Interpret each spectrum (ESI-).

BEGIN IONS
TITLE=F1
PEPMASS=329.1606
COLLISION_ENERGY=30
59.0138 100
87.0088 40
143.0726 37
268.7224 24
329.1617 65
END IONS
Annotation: Best ion formula, uncertain: C16H25O7-. This scan alone may not settle the call. The spectrum may be mixed. tR 244 s.
Annotated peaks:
  59.0138 C2H3O2-
  87.0088 C3H3O3-
  329.1617 C16H25O7- precursor

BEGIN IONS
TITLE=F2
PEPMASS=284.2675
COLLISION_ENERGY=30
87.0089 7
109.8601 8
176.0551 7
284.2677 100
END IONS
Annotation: Best ion formula, uncertain: C18H35O2-. What was isolated is the M+1 isotope of that ion. tR 244 s.

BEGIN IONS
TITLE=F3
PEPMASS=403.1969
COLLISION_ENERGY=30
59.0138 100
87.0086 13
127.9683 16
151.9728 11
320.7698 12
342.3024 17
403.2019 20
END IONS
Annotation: Best ion formula, uncertain: C19H31O9-. The spectrum may be mixed. tR 244 s.
Annotated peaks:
  59.0138 C2H3O2-
  87.0086 C3H3O3-
  403.2019 C19H31O9- precursor

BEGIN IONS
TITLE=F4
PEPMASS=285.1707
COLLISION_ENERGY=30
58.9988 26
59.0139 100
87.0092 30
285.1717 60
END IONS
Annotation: Likely formula C15H26O5 ([M-H]-, ion C15H25O5-). The spectrum may be mixed. tR 244 s.
Annotated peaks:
  59.0139 C2H3O2-
  87.0092 C3H3O3-
  285.1717 C15H25O5- precursor

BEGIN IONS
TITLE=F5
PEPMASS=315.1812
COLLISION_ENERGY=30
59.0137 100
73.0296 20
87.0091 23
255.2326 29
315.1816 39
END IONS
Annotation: Best ion formula, uncertain: C16H27O6-. The spectrum may be mixed. tR 244 s.
Annotated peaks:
  59.0137 C2H3O2-
  73.0296 C3H5O2-
  87.0091 C3H3O3-
  315.1816 C16H27O6- precursor

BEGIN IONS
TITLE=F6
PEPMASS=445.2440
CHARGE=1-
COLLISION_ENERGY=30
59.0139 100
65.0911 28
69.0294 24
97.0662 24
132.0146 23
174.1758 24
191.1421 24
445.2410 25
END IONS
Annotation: Best ion formula, uncertain: C22H37O9-. This scan alone may not settle the call. The spectrum may be mixed. tR 244 s.
Annotated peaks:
  59.0139 C2H3O2-
  97.0662 C6H9O-
  445.2410 C22H37O9- precursor

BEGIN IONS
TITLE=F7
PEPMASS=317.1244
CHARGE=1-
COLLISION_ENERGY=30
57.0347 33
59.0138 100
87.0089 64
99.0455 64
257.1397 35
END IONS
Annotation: The ion is C14H21O8-. This scan alone may not settle the call. The spectrum may be mixed. tR 245 s.
Annotated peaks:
  57.0347 C3H5O-
  59.0138 C2H3O2-
  87.0089 C3H3O3-
  99.0455 C5H7O2-

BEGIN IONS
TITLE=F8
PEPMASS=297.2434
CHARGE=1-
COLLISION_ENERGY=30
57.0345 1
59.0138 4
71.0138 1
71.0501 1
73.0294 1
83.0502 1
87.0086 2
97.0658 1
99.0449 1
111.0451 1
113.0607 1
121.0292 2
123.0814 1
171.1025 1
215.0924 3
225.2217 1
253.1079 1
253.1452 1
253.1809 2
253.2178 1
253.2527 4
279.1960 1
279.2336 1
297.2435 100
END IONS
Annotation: Likely formula C18H34O3 ([M-H]-, ion C18H33O3-). tR 245 s.
Annotated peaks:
  57.0345 C3H5O-
  59.0138 C2H3O2-
  71.0138 C3H3O2-
  71.0501 C4H7O-
  73.0294 C3H5O2-
  83.0502 C5H7O-
  87.0086 C3H3O3-
  97.0658 C6H9O-
  99.0449 C5H7O2-
  111.0451 C6H7O2-
  113.0607 C6H9O2-
  123.0814 C8H11O-
  171.1025 C9H15O3-
  225.2217 C15H29O- (C3H4O2 lost)
  253.1809 C15H25O3- (C3H8 lost)
  253.2178 C16H29O2- (C2H4O lost)
  253.2527 C17H33O- (CO2 lost)
  279.2336 C18H31O2- (H2O lost)
  297.2435 C18H33O3- precursor

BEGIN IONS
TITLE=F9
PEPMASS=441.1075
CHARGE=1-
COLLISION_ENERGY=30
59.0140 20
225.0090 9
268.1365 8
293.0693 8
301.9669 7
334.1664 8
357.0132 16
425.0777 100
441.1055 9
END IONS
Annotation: Tentative formulas, best first: C17H21N4O8S- 0.16. The spectrum may be mixed. tR 245 s.

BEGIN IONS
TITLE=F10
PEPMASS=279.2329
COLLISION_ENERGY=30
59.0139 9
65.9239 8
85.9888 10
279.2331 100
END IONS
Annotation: The ion is C18H31O2-. This ion alone may not settle the call. tR 245 s.

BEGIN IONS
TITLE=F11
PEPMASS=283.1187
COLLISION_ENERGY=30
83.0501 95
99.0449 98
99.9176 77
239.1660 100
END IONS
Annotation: The ion is C14H19O6-. This scan alone may not settle the call. The spectrum may be mixed. tR 245 s.
Annotated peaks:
  83.0501 C5H7O-
  99.0449 C5H7O2-

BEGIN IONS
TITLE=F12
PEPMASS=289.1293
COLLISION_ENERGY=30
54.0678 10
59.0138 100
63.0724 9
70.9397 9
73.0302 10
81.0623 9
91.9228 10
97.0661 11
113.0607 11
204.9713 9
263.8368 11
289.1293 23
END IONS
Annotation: The ion is C13H21O7-. This scan alone may not settle the call. tR 245 s.
Annotated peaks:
  59.0138 C2H3O2-
  73.0302 C3H5O2-
  97.0661 C6H9O-
  113.0607 C6H9O2-
  289.1293 C13H21O7- precursor

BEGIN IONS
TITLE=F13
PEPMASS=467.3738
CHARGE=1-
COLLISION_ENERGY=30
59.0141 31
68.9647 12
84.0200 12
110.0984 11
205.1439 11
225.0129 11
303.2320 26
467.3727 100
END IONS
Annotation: Best ion formula, uncertain: C28H51O5-. This scan alone may not settle the call. tR 245 s.

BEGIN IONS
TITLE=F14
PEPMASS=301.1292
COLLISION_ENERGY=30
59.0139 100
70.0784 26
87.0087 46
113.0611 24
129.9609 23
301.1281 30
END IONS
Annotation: The ion is C14H21O7-. This scan alone may not settle the call. The spectrum may be mixed. tR 245 s.
Annotated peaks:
  59.0139 C2H3O2-
  87.0087 C3H3O3-
  113.0611 C6H9O2-
  301.1281 C14H21O7- precursor

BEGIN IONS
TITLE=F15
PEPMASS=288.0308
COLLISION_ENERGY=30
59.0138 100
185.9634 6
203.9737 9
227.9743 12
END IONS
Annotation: Tentative formulas, best first: C11H12Cl2N3O2- 0.85. Top candidate: [M-H]- of C11H13Cl2N3O2. Under C11H12Cl2N3O2-: fragments: 227.9743 C8H4Cl2N3O-, 203.9737 C6H4Cl2N3O-, 185.9634 C6H2Cl2N3-, 59.0138 C2H3O2-. The spectrum may be mixed. tR 245 s.

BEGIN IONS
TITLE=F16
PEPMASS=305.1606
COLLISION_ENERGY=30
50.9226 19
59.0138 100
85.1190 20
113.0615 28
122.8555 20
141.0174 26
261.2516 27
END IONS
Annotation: Best ion formula, uncertain: C14H25O7-. This scan alone may not settle the call. The spectrum may be mixed. tR 246 s.
Annotated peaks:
  59.0138 C2H3O2-
  113.0615 C6H9O2-

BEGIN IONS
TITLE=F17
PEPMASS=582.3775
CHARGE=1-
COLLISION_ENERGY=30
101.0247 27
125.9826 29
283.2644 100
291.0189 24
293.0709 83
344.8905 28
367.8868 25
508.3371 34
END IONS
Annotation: The ion is C28H57NO9P-. This scan alone may not settle the call. The spectrum may be mixed. tR 246 s.

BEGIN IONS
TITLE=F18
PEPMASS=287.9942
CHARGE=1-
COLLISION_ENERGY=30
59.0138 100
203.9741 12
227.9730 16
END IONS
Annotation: Neutral losses: C2H4O2 to 227.9730. Tentative formulas, best first: C8H8N3O5P2- 0.31. tR 247 s.

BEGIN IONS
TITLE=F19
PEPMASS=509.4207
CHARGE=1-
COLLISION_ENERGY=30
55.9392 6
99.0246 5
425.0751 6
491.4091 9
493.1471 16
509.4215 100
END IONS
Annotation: Best ion formula, uncertain: C31H57O5-. tR 247 s.

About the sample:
Organism or sample type: Caenorhabditis elegans
Mass spectrometer: Thermo Orbitrap ID-X Tribrid
Method: negative mode lipidomics, C18
Medium: NGM plates with OP50, 51 mM NaCl
Time: day 1 adult
Material: whole worms (day 1 adults)
Genotype: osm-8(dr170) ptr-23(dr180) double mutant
This injection: sample source: C.Elegans tissue
Dataset: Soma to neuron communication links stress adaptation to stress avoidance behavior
